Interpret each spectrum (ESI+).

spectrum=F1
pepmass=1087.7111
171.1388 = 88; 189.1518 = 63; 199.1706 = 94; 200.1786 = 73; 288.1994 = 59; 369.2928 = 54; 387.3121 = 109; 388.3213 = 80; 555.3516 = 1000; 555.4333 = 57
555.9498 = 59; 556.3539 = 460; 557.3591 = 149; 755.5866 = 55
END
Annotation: Tentative composition C56H104NaO18+. A better scan would help confirm this. Some main peaks are unassigned, so the spectrum may be mixed. Retention 8.2 min.

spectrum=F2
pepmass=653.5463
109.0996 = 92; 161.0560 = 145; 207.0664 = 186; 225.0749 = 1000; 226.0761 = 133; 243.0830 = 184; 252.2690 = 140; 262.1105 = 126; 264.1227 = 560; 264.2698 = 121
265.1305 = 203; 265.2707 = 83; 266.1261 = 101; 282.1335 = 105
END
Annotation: No annotation. Retention 11.8 min.

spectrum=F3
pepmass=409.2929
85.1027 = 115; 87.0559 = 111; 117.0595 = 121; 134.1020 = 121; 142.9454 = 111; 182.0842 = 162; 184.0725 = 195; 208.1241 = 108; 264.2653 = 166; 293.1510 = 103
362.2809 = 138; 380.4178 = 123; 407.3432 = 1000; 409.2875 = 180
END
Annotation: Low-mass fragments fit 87.0559 C3H7N2O+. Retention 8.7 min.

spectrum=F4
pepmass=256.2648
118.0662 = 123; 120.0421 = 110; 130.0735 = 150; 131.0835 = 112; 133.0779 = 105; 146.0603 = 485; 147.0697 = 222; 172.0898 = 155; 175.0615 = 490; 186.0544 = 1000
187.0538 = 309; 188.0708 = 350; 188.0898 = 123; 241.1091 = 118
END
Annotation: Not annotated. Retention 10.7 min.

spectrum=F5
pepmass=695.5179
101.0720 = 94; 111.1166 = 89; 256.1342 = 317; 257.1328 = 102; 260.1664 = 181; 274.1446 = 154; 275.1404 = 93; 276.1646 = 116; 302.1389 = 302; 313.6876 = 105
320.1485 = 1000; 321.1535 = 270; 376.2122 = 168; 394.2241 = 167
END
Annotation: Low-mass fragments fit 111.1166 C8H15+, 101.0720 C4H9N2O+. Retention 10.6 min.

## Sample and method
Source: Pseudomonas aeruginosa
Acquired on: maXis
Strain: PACF08
Treatment: no bicarbonate (control)
Study: Bicarbonate and Pseudomonas 3D
